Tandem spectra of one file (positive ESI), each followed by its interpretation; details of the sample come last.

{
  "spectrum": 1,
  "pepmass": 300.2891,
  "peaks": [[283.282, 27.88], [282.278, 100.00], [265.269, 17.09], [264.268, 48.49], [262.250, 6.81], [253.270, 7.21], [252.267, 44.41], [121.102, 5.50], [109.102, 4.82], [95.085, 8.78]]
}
Neutral losses: H2O to 282.278, 2 H2O to 264.268. Tentative composition C18H38NO2+. This scan alone may not settle the call. Confidence 0.89. tR 7.5 min.

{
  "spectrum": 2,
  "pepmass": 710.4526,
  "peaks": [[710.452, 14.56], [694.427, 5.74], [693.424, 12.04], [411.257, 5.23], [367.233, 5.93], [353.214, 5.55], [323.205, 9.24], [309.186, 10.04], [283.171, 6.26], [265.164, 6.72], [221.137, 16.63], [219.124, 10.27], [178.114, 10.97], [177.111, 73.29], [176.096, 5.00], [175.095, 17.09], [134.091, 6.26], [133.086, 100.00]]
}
Neutral losses: NH3 to 693.424. Tentatively COCCOCCOCCOCCOCCOCCOCCOCCOCCOCCOCCOCCOCCOCCOCCO (C31H64O16, [M+NH4]+). Confidence 0.59. tR 4.8 min.
Possible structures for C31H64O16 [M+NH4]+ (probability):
- COCCOCCOCCOCCOCCOCCOCCOCCOCCOCCOCCOCCOCCOCCOCCO 0.59
- none of these 0.41

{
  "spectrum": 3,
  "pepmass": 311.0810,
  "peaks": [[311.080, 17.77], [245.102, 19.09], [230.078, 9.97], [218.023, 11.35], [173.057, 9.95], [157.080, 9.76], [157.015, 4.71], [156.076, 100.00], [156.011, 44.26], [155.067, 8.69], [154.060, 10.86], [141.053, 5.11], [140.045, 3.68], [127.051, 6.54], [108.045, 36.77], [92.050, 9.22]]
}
Likely Sulfadimethoxine, COc1cc(NS(=O)(=O)c2ccc(N)cc2)nc(OC)n1 (C12H14N4O4S, [M+H]+). Confidence 0.79. tR 5.2 min.
Possible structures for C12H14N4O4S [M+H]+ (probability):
- Sulfadimethoxine, COc1cc(NS(=O)(=O)c2ccc(N)cc2)nc(OC)n1 0.79
- sulphamoprine, COc1cc(OC)nc(NS(=O)(=O)c2ccc(N)cc2)n1 0.09
- Sulfadoxine, COc1ncnc(NS(=O)(=O)c2ccc(N)cc2)c1OC 0.05
- none of these 0.07

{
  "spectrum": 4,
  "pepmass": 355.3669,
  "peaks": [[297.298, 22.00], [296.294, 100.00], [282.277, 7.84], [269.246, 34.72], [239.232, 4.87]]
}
Neutral losses: C3H9N to 296.294. [M]+ of C22H47N2O; a weak lead is 3-(hexadecanoylamino)propyl-trimethylazanium, CCCCCCCCCCCCCCCC(=O)NCCC[N+](C)(C)C or something close to it. Confidence 0.50. tR 7.9 min.
Possible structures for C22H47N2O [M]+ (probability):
- 3-(hexadecanoylamino)propyl-trimethylazanium, CCCCCCCCCCCCCCCC(=O)NCCC[N+](C)(C)C 0.50
- none of these 0.50

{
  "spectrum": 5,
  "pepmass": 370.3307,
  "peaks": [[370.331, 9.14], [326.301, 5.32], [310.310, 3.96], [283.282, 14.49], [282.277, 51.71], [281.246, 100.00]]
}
C22H44NO3+; most likely C22H44NO3 as [M]+. No structure assigned. Confidence 0.79. tR 7.9 min.
Possible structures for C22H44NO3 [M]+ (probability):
- CCCCCCC=CCCCCCCCC(=O)OCC[N+](C)(C)CCO (in silico) 0.19
- none of these 0.81

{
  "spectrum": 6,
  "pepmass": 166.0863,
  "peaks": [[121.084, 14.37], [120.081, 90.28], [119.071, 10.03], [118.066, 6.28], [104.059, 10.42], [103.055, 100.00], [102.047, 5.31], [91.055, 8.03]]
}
Neutral losses: CH2O2 to 120.081. Tentatively Phenylalanine, NC(Cc1ccccc1)C(=O)O (C9H11NO2, [M+H]+). Confidence 0.67. tR 1.3 min.
Possible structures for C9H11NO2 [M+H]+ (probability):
- Phenylalanine, NC(Cc1ccccc1)C(=O)O 0.67
- none of these 0.33

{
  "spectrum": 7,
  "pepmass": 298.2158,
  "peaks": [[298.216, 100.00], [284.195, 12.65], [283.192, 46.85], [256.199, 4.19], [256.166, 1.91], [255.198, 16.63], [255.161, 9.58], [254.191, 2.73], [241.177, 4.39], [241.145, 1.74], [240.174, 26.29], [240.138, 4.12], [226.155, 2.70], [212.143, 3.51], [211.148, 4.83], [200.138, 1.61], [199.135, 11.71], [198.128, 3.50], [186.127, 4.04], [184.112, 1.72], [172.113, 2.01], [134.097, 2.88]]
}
C20H28NO+; most likely C20H27NO as [M+H]+. No structure assigned. Confidence 0.85. tR 5.3 min.
Possible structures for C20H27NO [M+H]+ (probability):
- CN(C)c1ccc2c(c1)CCC1C2CCC2(C)C(=O)CCC12 0.06
- Cc1cc(C=C2C(=O)C3(C)CCC2C3(C)C)ccc1N(C)C 0.05
- none of these 0.89

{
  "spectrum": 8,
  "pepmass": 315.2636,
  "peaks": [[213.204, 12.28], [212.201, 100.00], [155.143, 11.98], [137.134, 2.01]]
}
Tentatively 2-[3-(decanoylamino)propyl-dimethylazaniumyl]acetate, CCCCCCCCCC(=O)NCCC[N+](C)(C)CC(=O)[O-] (C17H34N2O3, [M+H]+). Confidence 0.54. tR 5.8 min.
Possible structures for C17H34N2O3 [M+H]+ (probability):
- 2-[3-(decanoylamino)propyl-dimethylazaniumyl]acetate, CCCCCCCCCC(=O)NCCC[N+](C)(C)CC(=O)[O-] 0.54
- none of these 0.46

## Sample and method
Source given for the study: Homo sapiens
Acquired on: maXis
Sample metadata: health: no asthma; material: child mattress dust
Project: Mattress Dust
